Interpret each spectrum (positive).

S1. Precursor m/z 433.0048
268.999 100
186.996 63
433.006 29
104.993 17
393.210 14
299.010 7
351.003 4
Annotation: Likely salt cluster ion: C10H15O10Na6+. Retention 0.4 min.

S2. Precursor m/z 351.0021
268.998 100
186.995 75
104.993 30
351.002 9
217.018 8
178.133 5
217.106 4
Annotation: Likely salt cluster ion: C8H12O8Na5+. Retention 0.4 min.

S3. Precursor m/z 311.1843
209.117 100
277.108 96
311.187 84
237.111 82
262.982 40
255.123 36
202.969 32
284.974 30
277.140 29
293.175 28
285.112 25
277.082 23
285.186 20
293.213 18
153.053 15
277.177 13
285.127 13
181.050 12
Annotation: Best ion formula, uncertain: C17H27O5+. Retention 0.5 min.

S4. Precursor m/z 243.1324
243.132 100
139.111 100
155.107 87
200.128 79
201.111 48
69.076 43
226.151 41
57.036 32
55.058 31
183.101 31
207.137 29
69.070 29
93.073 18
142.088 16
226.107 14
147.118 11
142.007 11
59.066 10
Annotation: Mass differences fit NH3 to 226.107, HNCO to 200.128. Tentative formulas, best first: C11H19N2O4+ (46% of fragment height). Top candidate: [M+H]+ of C11H18N2O4. Under C11H19N2O4+: fragments: 226.107 C11H16NO4+, 200.128 C10H18NO3+, 183.101 C10H15O3+, 155.107 C9H15O2+, 139.111 C9H15O+, 69.070 C5H9+. Retention 0.5 min.

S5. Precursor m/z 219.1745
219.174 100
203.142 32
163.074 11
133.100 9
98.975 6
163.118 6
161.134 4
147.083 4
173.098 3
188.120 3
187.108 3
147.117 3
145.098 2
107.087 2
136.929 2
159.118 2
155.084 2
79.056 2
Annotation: By mass alone: 161.134 C12H17+, 159.118 C12H15+, 147.117 C11H15+. Retention 0.5 min.

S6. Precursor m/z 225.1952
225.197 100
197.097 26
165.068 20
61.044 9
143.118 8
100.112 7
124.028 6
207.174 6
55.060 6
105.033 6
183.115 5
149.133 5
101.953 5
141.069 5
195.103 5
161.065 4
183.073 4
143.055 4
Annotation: By mass alone: 149.133 C11H17+, 100.112 C6H14N+. Retention 0.7 min.

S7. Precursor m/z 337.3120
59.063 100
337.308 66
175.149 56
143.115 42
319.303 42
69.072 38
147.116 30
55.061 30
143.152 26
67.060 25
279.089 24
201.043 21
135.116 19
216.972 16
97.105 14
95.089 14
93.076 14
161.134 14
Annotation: Mass differences fit H2O to 319.303. By mass alone: 135.116 C10H15+. Retention 1.3 min.

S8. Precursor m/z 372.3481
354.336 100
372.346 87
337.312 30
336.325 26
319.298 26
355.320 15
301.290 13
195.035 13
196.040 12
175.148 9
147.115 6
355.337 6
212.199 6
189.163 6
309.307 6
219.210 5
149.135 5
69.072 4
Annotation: C22H46NO3+; most likely C22H45NO3 as [M+H]+. No structure assigned. Retention 1.5 min.
Peak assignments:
- 175.148: C13H19+ loss of C9H27NO3
- 189.163: C14H21+ loss of C8H25NO3
- 301.290: C22H37+ loss of H9NO3
- 319.298: C22H39O+ loss of 2 H2O + NH3
- 336.325: C22H42NO+ loss of 2 H2O
- 337.312: C22H41O2+ loss of H2O + NH3
- 354.336: C22H44NO2+ loss of H2O
- 355.320: C22H43O3+ loss of NH3
- 372.346: C22H46NO3+ precursor

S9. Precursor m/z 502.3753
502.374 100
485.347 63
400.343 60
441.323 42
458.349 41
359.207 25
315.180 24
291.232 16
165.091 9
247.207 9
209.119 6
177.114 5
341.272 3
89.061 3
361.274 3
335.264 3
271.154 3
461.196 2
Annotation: Best ion formula, uncertain: C27H52NO7+. A better scan would help confirm this. Retention 1.5 min.
Peak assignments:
- 165.091: C10H13O2+
- 247.207: C17H27O+
- 271.154: C14H23O5+
- 315.180: C16H27O6+ loss of C11H25NO
- 359.207: C18H31O7+ loss of C9H21N
- 400.343: C23H46NO4+ loss of C4H6O3
- 441.323: C25H45O6+ loss of C2H7NO
- 458.349: C25H48NO6+ loss of C2H4O
- 485.347: C27H49O7+ loss of NH3
- 502.374: C27H52NO7+ precursor

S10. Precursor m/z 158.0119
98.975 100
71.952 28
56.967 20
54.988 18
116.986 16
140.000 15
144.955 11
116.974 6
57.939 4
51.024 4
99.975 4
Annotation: Likely inorganic or metal-containing ion. Retention 1.6 min.

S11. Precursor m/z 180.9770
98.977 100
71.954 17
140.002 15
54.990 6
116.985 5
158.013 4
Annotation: Likely inorganic or metal-containing ion. Retention 1.6 min.

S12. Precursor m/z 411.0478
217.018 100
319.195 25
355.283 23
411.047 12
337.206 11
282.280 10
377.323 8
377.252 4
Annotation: Tentative formulas, best first: C16H15N2O9S+ (30% of fragment height). Retention 1.9 min.

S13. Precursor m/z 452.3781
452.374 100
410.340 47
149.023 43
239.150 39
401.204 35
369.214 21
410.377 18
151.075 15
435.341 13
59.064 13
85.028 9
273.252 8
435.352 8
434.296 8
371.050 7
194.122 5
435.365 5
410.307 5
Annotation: Mass differences fit NH3 to 435.352. Retention 1.9 min.

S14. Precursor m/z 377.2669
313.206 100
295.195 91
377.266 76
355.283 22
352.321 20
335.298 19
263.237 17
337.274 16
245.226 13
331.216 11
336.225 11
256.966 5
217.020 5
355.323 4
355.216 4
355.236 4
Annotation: Best ion formula, uncertain: C21H38NaO4+. This ion alone may not settle the call. Much of the strong signal is not assigned to this ion. Retention 2.2 min.

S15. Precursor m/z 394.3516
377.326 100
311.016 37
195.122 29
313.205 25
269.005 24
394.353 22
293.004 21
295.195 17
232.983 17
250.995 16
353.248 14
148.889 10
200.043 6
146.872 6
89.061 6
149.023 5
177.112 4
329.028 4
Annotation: Mass differences fit NH3 to 377.326. By mass alone: 89.061 C4H9O2+. Retention 2.3 min.

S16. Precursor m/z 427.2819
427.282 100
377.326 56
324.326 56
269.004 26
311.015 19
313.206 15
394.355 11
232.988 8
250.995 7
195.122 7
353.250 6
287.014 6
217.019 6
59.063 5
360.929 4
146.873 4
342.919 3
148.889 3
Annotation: Best ion formula, uncertain: C25H40NaO4+. This ion alone may not settle the call. Much of the strong signal is not assigned to this ion. Retention 2.3 min.

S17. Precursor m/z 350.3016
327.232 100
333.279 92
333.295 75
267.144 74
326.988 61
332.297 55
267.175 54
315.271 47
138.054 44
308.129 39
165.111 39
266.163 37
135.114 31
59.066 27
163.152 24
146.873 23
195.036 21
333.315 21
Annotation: Unknown. Retention 2.5 min.

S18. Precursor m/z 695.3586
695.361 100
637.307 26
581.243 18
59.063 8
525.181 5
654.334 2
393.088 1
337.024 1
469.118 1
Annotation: Best ion formula, uncertain: C35H57N2O8P2+. This ion alone may not settle the call. Retention 2.6 min.
Peak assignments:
- 393.088: C15H23O8P2+
- 525.181: C25H35O8P2+ loss of C10H22N2
- 581.243: C29H43O8P2+ loss of C6H14N2
- 637.307: C33H51O8P2+ loss of C2H6N2
- 654.334: C33H54NO8P2+ loss of C2H3N
- 695.361: C35H57N2O8P2+ precursor

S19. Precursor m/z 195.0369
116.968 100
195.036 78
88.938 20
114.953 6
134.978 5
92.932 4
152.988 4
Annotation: Likely inorganic or metal-containing ion. Retention 2.6 min.

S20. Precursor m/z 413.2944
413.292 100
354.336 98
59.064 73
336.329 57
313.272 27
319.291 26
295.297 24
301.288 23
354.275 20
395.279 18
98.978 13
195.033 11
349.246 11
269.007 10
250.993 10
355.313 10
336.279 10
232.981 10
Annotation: Unassigned. Retention 2.7 min.

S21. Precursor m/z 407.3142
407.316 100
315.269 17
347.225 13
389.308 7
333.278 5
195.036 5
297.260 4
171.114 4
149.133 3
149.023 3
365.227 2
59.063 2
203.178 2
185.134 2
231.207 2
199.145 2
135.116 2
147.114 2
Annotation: Probably MG 22:4, C25H42O4, as [M+H]+. Retention 2.8 min.

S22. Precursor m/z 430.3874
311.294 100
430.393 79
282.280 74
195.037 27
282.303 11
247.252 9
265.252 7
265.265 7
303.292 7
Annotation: Best ion formula, uncertain: C25H52NO4+. Retention 2.9 min.
Peak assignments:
- 282.280: C18H36NO+ loss of C7H16O3
- 303.292: C18H39O3+ loss of C7H13NO
- 311.294: C20H39O2+ loss of C5H13NO2
- 430.393: C25H52NO4+ precursor

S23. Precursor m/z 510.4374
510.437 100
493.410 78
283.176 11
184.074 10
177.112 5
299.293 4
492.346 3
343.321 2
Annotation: Tentatively CCCCCCCCCCCCCCCOCCOCCOCCOCCOCCOCCO or a related isomer (C27H56O7, [M+NH4]+). Retention 3.1 min.
Chance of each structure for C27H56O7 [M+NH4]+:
- CCCCCCCCCCCCCCCOCCOCCOCCOCCOCCOCCO, p=0.51
- something else, p=0.49
Peak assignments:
- 283.176: C12H27O7+
- 493.410: C27H57O7+ loss of NH3
- 510.437: C27H60NO7+ precursor

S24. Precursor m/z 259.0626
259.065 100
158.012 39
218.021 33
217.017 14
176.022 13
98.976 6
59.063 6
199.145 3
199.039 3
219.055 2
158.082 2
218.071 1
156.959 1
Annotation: Likely iron adduct ion: FeC13H17NO+. Retention 3.1 min.

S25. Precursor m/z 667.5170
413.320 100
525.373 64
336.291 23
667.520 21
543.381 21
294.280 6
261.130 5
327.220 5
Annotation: Tentative formulas, best first: C45H67N2O2+ (75% of fragment height). Retention 3.3 min.

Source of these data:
Species: Rattus norvegicus
Preparation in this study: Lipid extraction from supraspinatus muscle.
Setting: left shoulder
Time: 30 days after surgery
Material: supraspinatus muscle
Health: rotator cuff tear
Title: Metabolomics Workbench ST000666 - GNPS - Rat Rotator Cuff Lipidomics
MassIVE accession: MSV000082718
